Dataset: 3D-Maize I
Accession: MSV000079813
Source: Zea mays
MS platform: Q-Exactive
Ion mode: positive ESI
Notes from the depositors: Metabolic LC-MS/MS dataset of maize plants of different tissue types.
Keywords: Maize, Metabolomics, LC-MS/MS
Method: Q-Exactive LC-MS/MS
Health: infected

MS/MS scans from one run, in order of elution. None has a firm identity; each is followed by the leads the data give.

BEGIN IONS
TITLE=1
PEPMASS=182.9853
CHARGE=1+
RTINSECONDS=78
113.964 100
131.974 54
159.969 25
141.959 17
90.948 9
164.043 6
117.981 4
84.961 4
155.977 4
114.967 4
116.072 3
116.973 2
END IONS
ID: Reads as inorganic or metal-containing ion.

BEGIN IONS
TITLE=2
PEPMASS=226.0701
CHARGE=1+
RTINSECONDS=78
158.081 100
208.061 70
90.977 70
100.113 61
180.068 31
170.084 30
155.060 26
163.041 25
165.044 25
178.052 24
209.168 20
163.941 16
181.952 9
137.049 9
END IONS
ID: Ion formula probably C10H12NO5+. This scan alone may not settle the call. Much of the strong signal is not assigned to this ion.

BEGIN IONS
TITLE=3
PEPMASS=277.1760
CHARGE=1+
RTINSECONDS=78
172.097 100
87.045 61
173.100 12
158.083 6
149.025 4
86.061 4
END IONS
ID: Ion formula probably C12H25N2O5+.
Peaks: 87.045 = C4H7O2+ | 172.097 = C8H14NO3+

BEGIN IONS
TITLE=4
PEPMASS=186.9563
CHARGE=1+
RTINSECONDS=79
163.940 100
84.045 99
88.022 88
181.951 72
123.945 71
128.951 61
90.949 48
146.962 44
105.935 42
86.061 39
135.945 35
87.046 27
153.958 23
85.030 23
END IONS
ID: Reads as inorganic or metal-containing ion.

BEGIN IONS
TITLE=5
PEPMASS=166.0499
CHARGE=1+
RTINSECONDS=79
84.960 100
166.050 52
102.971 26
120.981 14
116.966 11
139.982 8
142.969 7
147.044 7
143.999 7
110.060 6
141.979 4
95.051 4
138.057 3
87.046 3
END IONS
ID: Reads as metal adduct ion.

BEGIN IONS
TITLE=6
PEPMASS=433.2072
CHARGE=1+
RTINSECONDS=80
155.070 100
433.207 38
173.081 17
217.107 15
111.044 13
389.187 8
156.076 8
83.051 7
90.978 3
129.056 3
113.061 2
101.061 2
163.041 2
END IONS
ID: [M+H]+ of C20H32O10; best candidate, uncertain: 1,4,7,14,17,20-hexaoxacyclohexacosane-8,13,21,26-tetrone, O=C1CCCCC(=O)OCCOCCOC(=O)CCCCC(=O)OCCOCCO1. Likely class: Carboxylic acids and derivatives.
Peaks: 111.044 = C6H7O2+ | 155.070 = C8H11O3+ | 173.081 = C8H13O4+ | 217.107 = C10H17O5+ | 433.207 = C20H33O10+ (precursor)
Possible structures for C20H32O10 [M+H]+ (probability): 1,4,7,14,17,20-hexaoxacyclohexacosane-8,13,21,26-tetrone, O=C1CCCCC(=O)OCCOCCOC(=O)CCCCC(=O)OCCOCCO1 (0.66) | other (0.34)

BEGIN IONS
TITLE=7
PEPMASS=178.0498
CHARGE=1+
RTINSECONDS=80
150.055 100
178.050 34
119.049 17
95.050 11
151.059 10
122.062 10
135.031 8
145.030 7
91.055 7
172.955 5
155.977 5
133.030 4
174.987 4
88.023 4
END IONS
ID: The ion is C9H8NO3+. This scan alone may not settle the call.
Peaks: 91.055 = C7H7+ (loss of C2HNO3) | 95.050 = C6H7O+ (loss of C3HNO2) | 119.049 = C8H7O+ (loss of CHNO2) | 150.055 = C8H8NO2+ (loss of CO) | 178.050 = C9H8NO3+ (precursor)
Possible structures (probability): 5-Methoxyisatin, COc1ccc2c(c1)C(=O)C(=O)N2 as [M+H]+ (0.09) | 2-Hydroxy-7-methoxy-2H-1,4-benzoxazin-3(4H)-one, COc1ccc2c(c1)OC(O)C(=O)N2 as [M+H-H2O]+ (0.03) | other (0.88)

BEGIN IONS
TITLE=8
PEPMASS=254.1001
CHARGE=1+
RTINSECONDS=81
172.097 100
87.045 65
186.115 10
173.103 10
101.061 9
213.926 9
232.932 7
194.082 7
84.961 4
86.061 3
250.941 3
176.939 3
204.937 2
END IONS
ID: C10H17NNaO5+; most likely C10H17NO5 as [M+Na]+. No structure assigned. This scan alone may not settle the call.
Peaks: 87.045 = C4H7O2+ | 172.097 = C8H14NO3+ (loss of C2H3NaO2) | 194.082 = C10H12NO3+ (loss of H5NaO2)
Possible structures for C10H17NO5 [M+Na]+ (probability): 2-[acetyl(2-acetyloxyethyl)amino]ethyl acetate, CC(=O)OCCN(CCOC(C)=O)C(C)=O (0.29) | other (0.71)

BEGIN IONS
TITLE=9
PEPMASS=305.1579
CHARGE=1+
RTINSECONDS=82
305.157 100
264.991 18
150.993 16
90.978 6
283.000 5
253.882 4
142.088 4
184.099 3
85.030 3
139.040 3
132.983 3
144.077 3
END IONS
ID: Ion formula probably C12H26NaO7+. Another ion of the same compound would help confirm this.

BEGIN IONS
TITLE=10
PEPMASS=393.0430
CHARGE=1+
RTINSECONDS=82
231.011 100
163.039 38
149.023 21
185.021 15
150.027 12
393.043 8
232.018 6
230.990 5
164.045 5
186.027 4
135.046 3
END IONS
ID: [M+Na]+ of C15H14O11; best candidate, uncertain: 2-O-Caffeoylhydroxycitric acid, O=C(O)CC(O)(C(=O)O)C(OC(=O)C=Cc1ccc(O)c(O)c1)C(=O)O.
Peaks: 149.023 = C8H5O3+ | 163.039 = C9H7O3+ | 185.021 = C9H6NaO3+ | 231.011 = C6H8NaO8+ | 393.043 = C15H14NaO11+ (precursor)
Possible structures for C15H14O11 [M+Na]+ (probability): 2-O-Caffeoylhydroxycitric acid, O=C(O)CC(O)(C(=O)O)C(OC(=O)C=Cc1ccc(O)c(O)c1)C(=O)O (0.59) | other (0.41)

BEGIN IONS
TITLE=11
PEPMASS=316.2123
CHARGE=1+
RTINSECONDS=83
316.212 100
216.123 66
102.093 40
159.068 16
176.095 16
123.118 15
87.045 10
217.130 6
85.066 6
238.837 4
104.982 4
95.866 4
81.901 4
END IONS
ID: The ion is C16H30NO5+. This scan alone may not settle the call.
Peaks: 87.045 = C4H7O2+ | 104.982 = C2HO5+ | 159.068 = C10H9NO+• | 216.123 = C10H18NO4+ | 316.212 = C16H30NO5+ (precursor)
Possible structures for C16H29NO5 [M+H]+ (probability): COC(=O)CCC(=O)OCCN1C(C)(C)CC(O)CC1(C)C (0.19) | CC1(C)CC(O)CC(C)(C)N1CCOC(=O)CCCC(=O)O (in silico) (0.05) | C=C(CC(=O)OC)OOCCN1C(C)(C)CC(O)CC1(C)C (0.05) | COC(=O)CCC(=O)OCCN1C(C)(C)CCC(O)C1(C)C (0.04) | other (0.67)

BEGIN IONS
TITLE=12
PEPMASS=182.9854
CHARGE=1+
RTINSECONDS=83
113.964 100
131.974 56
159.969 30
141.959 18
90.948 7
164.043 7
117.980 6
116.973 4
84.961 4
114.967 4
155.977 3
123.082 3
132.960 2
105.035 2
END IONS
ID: Reads as inorganic or metal-containing ion.

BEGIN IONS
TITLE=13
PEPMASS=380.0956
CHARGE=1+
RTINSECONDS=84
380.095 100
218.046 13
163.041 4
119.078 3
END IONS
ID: [M+Na]+ of C15H19NO9; a weak lead is HMBOA + O-Hex, COc1ccc2c(c1)OC(OC1OC(CO)C(O)C(O)C1O)C(=O)N2 or something close to it. This scan alone may not settle the call.
Peaks: 218.046 = C11H8NO4+ | 380.095 = C15H19NNaO9+ (precursor)
Possible structures for C15H19NO9 [M+Na]+ (probability): HMBOA + O-Hex, COc1ccc2c(c1)OC(OC1OC(CO)C(O)C(O)C1O)C(=O)N2 (0.66) | cyclo-dopa 5-O-glucoside, O=C(O)C1Cc2cc(OC3OC(CO)C(O)C(O)C3O)c(O)cc2N1 (0.07) | O=C1Nc2ccc(CO)cc2OC1OC1OC(CO)C(O)C(O)C1O (0.03) | other (0.24)

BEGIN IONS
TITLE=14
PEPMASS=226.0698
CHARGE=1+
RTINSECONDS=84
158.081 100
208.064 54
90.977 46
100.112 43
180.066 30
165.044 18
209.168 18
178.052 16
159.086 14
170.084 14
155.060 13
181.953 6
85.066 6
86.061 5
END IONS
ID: Ion formula probably C10H12NO5+. This scan alone may not settle the call. Much of the strong signal is not assigned to this ion.

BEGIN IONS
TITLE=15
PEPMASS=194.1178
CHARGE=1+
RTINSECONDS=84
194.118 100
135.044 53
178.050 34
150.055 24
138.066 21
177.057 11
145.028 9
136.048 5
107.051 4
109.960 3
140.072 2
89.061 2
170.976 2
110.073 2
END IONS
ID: The ion is C11H16NO2+.
